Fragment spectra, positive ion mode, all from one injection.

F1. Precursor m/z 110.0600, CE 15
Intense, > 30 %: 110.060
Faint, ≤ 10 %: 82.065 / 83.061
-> Neutral losses: CO to 82.065. The ion is C6H8NO+. Confidence 0.99.
Candidates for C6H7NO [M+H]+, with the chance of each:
- 0.13 Cn1cccc1C=O
- 0.87 other

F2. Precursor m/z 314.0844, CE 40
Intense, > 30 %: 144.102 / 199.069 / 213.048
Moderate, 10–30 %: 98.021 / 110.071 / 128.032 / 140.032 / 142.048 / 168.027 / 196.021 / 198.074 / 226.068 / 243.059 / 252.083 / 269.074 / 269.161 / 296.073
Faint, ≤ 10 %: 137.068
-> Neutral losses: H2O to 296.073, C6H10O4 to 168.027. Fragments with one fitting formula: 144.102 C7H14NO2+, 110.071 C5H8N3+. Ranked ion formulas (unconfirmed): C11H17NNaO8+ (score 0.26, explains 69%). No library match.

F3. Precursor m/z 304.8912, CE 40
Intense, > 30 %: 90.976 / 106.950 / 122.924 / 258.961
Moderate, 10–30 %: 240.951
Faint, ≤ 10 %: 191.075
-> Reads as inorganic or metal-containing ion. Confidence 0.80.

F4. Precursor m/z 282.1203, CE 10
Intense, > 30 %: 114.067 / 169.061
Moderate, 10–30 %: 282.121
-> C11H16N5O4+; most likely C11H15N5O4 as [M+H]+. No structure assigned. Confidence 0.85.

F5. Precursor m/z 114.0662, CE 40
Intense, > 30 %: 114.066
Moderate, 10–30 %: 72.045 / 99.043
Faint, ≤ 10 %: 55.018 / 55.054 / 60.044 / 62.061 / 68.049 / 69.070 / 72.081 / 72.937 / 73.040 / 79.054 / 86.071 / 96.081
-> Neutral losses: CO to 86.071. Best ion formula, uncertain: C4H8N3O+. May be an in-source fragment. Confidence 0.79.

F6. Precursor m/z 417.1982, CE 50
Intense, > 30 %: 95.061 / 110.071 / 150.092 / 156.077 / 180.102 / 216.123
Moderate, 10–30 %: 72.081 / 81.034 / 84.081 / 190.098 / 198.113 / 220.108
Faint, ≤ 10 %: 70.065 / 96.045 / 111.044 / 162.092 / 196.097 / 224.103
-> C17H29N4O8+; most likely C17H28N4O8 as [M+H]+. No structure assigned. Class: Carboxylic acids and derivatives. Confidence 0.90.
Candidates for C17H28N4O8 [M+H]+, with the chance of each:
- 0.09 CC(C)C(NCC1(O)OCC(O)C(O)C1O)C(=O)NC(Cc1cnc[nH]1)C(=O)O
- 0.07 CC(C)C(NCC(=O)C(O)C(O)C(O)CO)C(=O)NC(Cc1cnc[nH]1)C(=O)O (in silico)
- 0.06 CC(C)C(NCC1(O)OC(CO)C(O)C1O)C(=O)NC(Cc1cnc[nH]1)C(=O)O
- 0.78 other

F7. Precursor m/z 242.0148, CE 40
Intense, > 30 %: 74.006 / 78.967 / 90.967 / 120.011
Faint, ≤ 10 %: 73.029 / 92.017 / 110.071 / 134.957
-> [M+H]+ of C6H11NO5S2; a weak lead is 3-Mercaptolactate-cysteine disulfide, NC(CSSCC(O)C(=O)O)C(=O)O or something close to it. Class: Carboxylic acids and derivatives. Confidence 0.51.
Candidates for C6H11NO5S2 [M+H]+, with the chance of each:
- 0.41 3-Mercaptolactate-cysteine disulfide, NC(CSSCC(O)C(=O)O)C(=O)O
- 0.59 other

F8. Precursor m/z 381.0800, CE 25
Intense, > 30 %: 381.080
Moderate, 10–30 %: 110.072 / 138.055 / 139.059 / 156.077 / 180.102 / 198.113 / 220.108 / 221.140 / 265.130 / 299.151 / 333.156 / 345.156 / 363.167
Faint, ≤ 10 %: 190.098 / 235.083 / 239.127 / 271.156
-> Fragments with one fitting formula: 156.077 C6H10N3O2+, 138.055 C7H8NO2+, 110.072 C5H8N3+. Formula: undetermined. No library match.

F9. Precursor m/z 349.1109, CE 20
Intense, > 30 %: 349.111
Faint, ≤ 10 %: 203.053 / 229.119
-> Neutral losses: C6H10O4 to 203.053. C12H22NaO10+; most likely C12H22O10 as [M+Na]+. No structure assigned. A better scan would help confirm this. Confidence 0.72.
Candidates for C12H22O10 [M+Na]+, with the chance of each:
- 0.24 Neohesperidose, CC1OC(OC2C(O)OC(CO)C(O)C2O)C(O)C(O)C1O
- 0.09 Robinose, CC1OC(OCC2OC(O)C(O)C(O)C2O)C(O)C(O)C1O
- 0.07 beta-Fucp-(1->3)-Glcp, CC1OC(OC2C(O)C(O)OC(CO)C2O)C(O)C(O)C1O
- 0.05 beta-Glcp-(1->3)-Fucp, CC1OC(O)C(O)C(OC2OC(CO)C(O)C(O)C2O)C1O
- 0.55 other

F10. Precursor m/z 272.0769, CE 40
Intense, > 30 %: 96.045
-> Neutral losses: C6H8O6 to 96.045. Best ion formula, uncertain: C11H14NO7+. Confidence 0.75.
Candidates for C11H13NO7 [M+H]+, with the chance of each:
- 0.10 3-hydroxypyridine glucuronide, O=C(O)C1OC(Oc2cccnc2)C(O)C(O)C1O
- 0.90 other

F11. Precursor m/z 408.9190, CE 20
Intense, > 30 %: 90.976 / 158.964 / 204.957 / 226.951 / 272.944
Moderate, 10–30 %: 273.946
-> Reads as inorganic or metal-containing ion. Confidence 0.80.

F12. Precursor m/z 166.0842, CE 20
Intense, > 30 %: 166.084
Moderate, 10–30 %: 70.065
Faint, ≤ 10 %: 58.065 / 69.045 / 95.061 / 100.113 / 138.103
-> Fragments with one fitting formula: 95.061 C5H7N2+, 70.065 C4H8N+. Formula: undetermined. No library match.

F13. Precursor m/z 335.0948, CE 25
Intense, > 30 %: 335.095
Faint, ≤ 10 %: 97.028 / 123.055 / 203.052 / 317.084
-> Neutral losses: H2O to 317.084, C5H8O4 to 203.052. C11H20NaO10+; most likely C11H20O10 as [M+Na]+. No structure assigned. Class: Organooxygen compounds. Confidence 0.72.
Candidates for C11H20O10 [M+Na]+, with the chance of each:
- 0.05 Arabino-galactose, OCC1OC(O)C(O)C(OC2OCC(O)C(O)C2O)C1O
- 0.05 Vicianose, OC1COC(OCC2OC(O)C(O)C(O)C2O)C(O)C1O
- 0.05 sambubiose, OCC1OC(O)C(OC2OCC(O)C(O)C2O)C(O)C1O
- 0.85 other

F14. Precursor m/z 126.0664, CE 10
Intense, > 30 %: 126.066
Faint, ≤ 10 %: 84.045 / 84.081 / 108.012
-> Tentatively 2-amino-4-hydroxy-6-methylpyrimidine, Cc1cc(O)nc(N)n1 (C5H7N3O, [M+H]+).

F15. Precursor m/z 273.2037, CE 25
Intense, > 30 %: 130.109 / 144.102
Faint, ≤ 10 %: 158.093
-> Formula: undetermined. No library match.

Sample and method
Organism listed for the study: Homo sapiens
Dataset: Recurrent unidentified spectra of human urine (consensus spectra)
